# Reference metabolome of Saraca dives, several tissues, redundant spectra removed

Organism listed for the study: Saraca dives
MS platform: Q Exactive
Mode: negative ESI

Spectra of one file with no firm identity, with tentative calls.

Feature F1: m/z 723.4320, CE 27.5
strong (>30%): 183.1390 [C11H19O2-] 277.2172 [C18H29O2-] 723.4324 [C39H63O12- (precursor)]
medium (5-30%): 59.0138 [C2H3O2-] 61.9883 71.0138 [C3H3O2-] 101.0244 [C4H5O3-] 165.1286 [C11H17O-] 184.1424 209.1179 [C12H17O3-] 227.1291 [C12H19O4-] 253.0928 [C9H17O8-] 278.2207
weak (<5%): 73.0295 85.0295 87.0090 89.0244 113.0246 161.0458 235.0825 [C9H15O7-] 445.2079 463.2179
Annotation?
Tentative composition C39H63O12-.

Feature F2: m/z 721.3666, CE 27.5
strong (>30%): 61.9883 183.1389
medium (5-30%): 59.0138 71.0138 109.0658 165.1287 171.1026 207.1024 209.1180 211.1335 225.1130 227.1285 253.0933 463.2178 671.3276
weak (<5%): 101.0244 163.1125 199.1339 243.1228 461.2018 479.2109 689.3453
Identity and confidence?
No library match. Ranked ion formulas (unconfirmed): C35H53N4O12- (score 0.10, explains 91%). By mass alone: 171.1026 C9H15O3-, 165.1287 C11H17O-, 109.0658 C7H9O-, 71.0138 C3H3O2-, 59.0138 C2H3O2-.

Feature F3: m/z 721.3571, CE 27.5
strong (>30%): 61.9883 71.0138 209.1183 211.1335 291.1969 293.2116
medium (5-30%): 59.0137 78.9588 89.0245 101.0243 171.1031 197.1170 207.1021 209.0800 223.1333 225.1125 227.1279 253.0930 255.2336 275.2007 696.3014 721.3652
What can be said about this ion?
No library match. No confident formula. By mass alone: 171.1031 C9H15O3-, 101.0243 C4H5O3-, 89.0245 C3H5O3-, 71.0138 C3H3O2-, 59.0137 C2H3O2-.

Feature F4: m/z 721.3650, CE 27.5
strong (>30%): 207.1024 [C12H15O3-] 209.1182 [C12H17O3-] 225.1131 [C12H17O4-] 689.3385 [C33H53O15- (CH4O lost)] 721.3650 [C34H57O16- (precursor)]
medium (5-30%): 59.0137 [C2H3O2-] 61.9883 71.0138 [C3H3O2-] 83.0502 [C5H7O-] 99.0087 [C4H3O3-] 125.0970 [C8H13O-] 163.1128 [C11H15O-] 181.1233 [C11H17O2-] 199.1340 [C11H19O3-] 210.1217 227.1285 [C12H19O4-] 243.1236 [C12H19O5-] 461.2034 [C21H33O11-] 690.3419
weak (<5%): 101.0244 653.3156 671.3271
Best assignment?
Tentative composition C34H57O16-.

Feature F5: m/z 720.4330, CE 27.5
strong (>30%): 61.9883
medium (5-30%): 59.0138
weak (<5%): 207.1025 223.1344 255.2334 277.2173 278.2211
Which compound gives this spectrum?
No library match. Ranked ion formulas (unconfirmed): C39H62NO11- (score 0.87, explains 95%). Assuming C39H62NO11-: fragments: 277.2173 C18H29O2-, 59.0138 C2H3O2-.

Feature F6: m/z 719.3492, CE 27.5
strong (>30%): 61.9883 197.1183 [C11H17O3-] 209.1182 [C12H17O3-]
medium (5-30%): 169.1234 [C10H17O2-] 687.3231 [C33H51O15- (CH4O lost)] 688.3270 719.3493 [C34H55O16- (precursor)]
weak (<5%): 59.0137 [C2H3O2-] 71.0137 83.0500 89.0245 101.0242 125.0249 163.1132 165.1288 171.1030 183.1391 198.1221 210.1206 223.0977 227.1290 253.0919
Best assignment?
Tentative composition C34H55O16-.

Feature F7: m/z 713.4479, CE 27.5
strong (>30%): 183.1390 [C11H19O2-] 267.2327 [C17H31O2-] 713.4477 [C38H65O12- (precursor)]
medium (5-30%): 165.1283 [C11H17O-] 184.1424 227.1288 [C12H19O4-] 268.2356
weak (<5%): 59.0137 61.9881 71.0137 [C3H3O2-] 87.0087 89.0242 101.0243 [C4H5O3-] 111.0809 113.0245 119.0345 209.1180 221.1182 235.0815 253.0921 255.2319 463.2183
Identity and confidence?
Tentative composition C38H65O12-.

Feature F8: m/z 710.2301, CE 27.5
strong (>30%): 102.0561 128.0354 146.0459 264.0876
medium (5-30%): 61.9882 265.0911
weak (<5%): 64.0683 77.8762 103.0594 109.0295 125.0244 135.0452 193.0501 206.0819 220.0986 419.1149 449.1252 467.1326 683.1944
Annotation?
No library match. No confident formula. By mass alone: 146.0459 C5H8NO4-, 128.0354 C5H6NO3-, 102.0561 C4H8NO2-.

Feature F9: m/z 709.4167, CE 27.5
strong (>30%): 197.1183 [C11H17O3-] 293.2122 [C18H29O3-]
medium (5-30%): 169.1234 [C10H17O2-] 198.1216 253.0926 [C9H17O8-] 294.2154
weak (<5%): 59.0138 [C2H3O2-] 61.9884 71.0138 89.0246 101.0244 113.0245 161.0463 195.1390 [C12H19O2-] 199.1335 209.1186 211.1337 223.1344 235.0821 275.2009 291.1965 433.2077 [C20H33O10-]
Identity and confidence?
Tentative composition C38H61O12-.

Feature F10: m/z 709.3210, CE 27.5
strong (>30%): 209.1181 [C12H17O3-]
medium (5-30%): 61.9883 210.1215 227.1288 [C12H19O4-] 253.0928 [C9H17O8-] 709.3182 [C33H54ClO14- (precursor)]
weak (<5%): 59.0137 71.0139 [C3H3O2-] 83.0502 89.0245 101.0243 123.0449 125.0247 [C6H5O3-] 137.0245 165.0197 171.1023 211.1342 228.1322 235.0819 289.0716 445.2070 [C21H33O10-] 637.3223
What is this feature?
Tentative composition C33H54ClO14-.

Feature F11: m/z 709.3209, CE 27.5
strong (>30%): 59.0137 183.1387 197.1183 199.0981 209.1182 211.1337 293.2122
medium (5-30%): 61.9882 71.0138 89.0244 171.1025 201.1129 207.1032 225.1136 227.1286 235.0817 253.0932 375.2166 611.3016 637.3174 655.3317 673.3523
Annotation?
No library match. No confident formula. By mass alone: 171.1025 C9H15O3-, 89.0244 C3H5O3-, 71.0138 C3H3O2-, 59.0137 C2H3O2-.

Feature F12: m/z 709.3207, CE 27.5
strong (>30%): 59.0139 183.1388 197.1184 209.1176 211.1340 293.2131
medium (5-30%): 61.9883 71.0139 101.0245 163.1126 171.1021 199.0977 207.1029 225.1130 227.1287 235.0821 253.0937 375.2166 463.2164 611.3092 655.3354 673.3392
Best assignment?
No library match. No confident formula. By mass alone: 163.1126 C11H15O-, 101.0245 C4H5O3-, 71.0139 C3H3O2-, 59.0139 C2H3O2-.

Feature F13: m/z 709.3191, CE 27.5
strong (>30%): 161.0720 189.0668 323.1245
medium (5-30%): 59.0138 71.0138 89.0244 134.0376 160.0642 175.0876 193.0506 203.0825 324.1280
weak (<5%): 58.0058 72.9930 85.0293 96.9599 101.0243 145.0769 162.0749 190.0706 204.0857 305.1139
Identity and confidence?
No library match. Ranked ion formulas (unconfirmed): C34H49N2O14- (score 0.34, explains 91%). By mass alone: 89.0244 C3H5O3-, 71.0138 C3H3O2-, 59.0138 C2H3O2-.

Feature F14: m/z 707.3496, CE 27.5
strong (>30%): 291.1964 [C18H27O3-] 309.2069 [C18H29O4-] 397.1348 [C15H25O12-] 415.1455 [C15H27O13-]
medium (5-30%): 59.0138 [C2H3O2-] 61.9883 71.0138 [C3H3O2-] 89.0244 [C3H5O3-] 97.0295 [C5H5O2-] 101.0244 [C4H5O3-] 111.0814 [C7H11O-] 113.0244 [C5H5O3-] 119.0348 [C4H7O4-] 125.0245 [C6H5O3-] 171.1026 [C9H15O3-] 197.1182 [C11H17O3-] 209.1180 [C12H17O3-] 235.0824 [C9H15O7-] 310.2103
weak (<5%): 85.0296 [C4H5O2-] 179.0560 [C6H11O6-] 211.1351 [C12H19O3-]
Identity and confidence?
Tentative composition C33H55O16-.

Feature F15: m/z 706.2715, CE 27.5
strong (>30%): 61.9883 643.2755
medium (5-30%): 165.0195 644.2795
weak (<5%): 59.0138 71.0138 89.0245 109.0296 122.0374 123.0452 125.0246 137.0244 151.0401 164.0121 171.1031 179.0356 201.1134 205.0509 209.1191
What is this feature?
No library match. Ranked ion formulas (unconfirmed): C34H44NO15- (score 0.81, explains 94%). Assuming C34H44NO15-: peaks explained: 165.0195 C8H5O4-, 137.0244 C7H5O3-.

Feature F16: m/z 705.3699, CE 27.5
strong (>30%): 183.1389 [C11H19O2-] 209.1181 [C12H17O3-] 673.3436 [C33H53O14- (CH4O lost)]
medium (5-30%): 59.0138 [C2H3O2-] 61.9883 71.0139 [C3H3O2-] 83.0503 [C5H7O-] 101.0244 [C4H5O3-] 163.1127 [C11H15O-] 165.1284 [C11H17O-] 210.1219 227.1285 [C12H19O4-] 253.0934 [C9H17O8-] 674.3473 705.3712 [C34H57O15- (precursor)]
weak (<5%): 89.0243 [C3H5O3-] 113.0245 184.1425 211.1341 235.0823 445.2061 463.2173
Annotation?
Tentative composition C34H57O15-.

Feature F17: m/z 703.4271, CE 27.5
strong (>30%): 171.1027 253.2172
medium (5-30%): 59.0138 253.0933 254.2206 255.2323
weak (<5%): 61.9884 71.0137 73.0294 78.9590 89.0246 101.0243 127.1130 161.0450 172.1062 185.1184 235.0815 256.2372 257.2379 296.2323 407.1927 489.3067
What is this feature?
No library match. No confident formula. By mass alone: 171.1027 C9H15O3-, 59.0138 C2H3O2-.

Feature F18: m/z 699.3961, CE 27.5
strong (>30%): 171.1027 [C9H15O3-] 291.1966 [C18H27O3-]
medium (5-30%): 61.9883 253.0928 [C9H17O8-] 255.2330 [C16H31O2-] 293.2122 [C18H29O3-] 309.2074 [C18H29O4-]
weak (<5%): 59.0138 71.0138 78.9590 89.0244 101.0244 111.0819 125.0971 [C8H13O-] 127.1130 172.1059 185.1180 187.0978 [C9H15O4-] 195.1382 197.1183 235.0823 292.1995
Annotation?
C36H59O13-; most likely C36H60O13 as [M-H]-. No structure assigned.

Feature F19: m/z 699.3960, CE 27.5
strong (>30%): 171.1027 [C9H15O3-] 291.1963 [C18H27O3-]
medium (5-30%): 59.0136 [C2H3O2-] 61.9883 78.9590 111.0816 [C7H11O-] 195.1389 [C12H19O2-] 197.1176 253.0927 [C9H17O8-] 255.2324 [C16H31O2-] 292.1998 293.2123 [C18H29O3-] 309.2070 [C18H29O4-]
weak (<5%): 71.0138 [C3H3O2-] 89.0244 101.0244 [C4H5O3-] 110.9851 125.0979 172.1057 187.0972 223.1337 275.2029
What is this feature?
Tentative composition C36H59O13-.

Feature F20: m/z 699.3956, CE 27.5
strong (>30%): 171.1026 [C9H15O3-] 309.2070 [C18H29O4-]
medium (5-30%): 197.1182 [C11H17O3-] 253.0928 [C9H17O8-] 291.1965 [C18H27O3-]
weak (<5%): 59.0138 71.0139 89.0244 97.0294 101.0243 111.0816 113.0247 125.0972 127.1128 161.0458 172.1061 211.1338 227.1287 235.0822 292.2000 310.2107 407.1924
Identity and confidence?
C36H59O13-; most likely C36H60O13 as [M-H]-. No structure assigned.

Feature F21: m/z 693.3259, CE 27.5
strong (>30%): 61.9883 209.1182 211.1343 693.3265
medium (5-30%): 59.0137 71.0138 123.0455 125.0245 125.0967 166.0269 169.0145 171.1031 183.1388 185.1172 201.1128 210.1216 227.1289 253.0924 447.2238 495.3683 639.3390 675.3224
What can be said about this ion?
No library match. No confident formula. By mass alone: 171.1031 C9H15O3-, 125.0245 C6H5O3-, 123.0455 C7H7O2-, 71.0138 C3H3O2-, 59.0137 C2H3O2-.

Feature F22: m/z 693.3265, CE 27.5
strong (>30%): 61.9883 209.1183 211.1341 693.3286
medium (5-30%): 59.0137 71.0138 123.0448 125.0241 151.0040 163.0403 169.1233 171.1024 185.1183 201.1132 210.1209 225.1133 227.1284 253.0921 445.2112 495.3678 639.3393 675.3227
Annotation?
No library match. No confident formula. By mass alone: 169.1233 C10H17O2-, 125.0241 C6H5O3-, 123.0448 C7H7O2-, 71.0138 C3H3O2-, 59.0137 C2H3O2-.
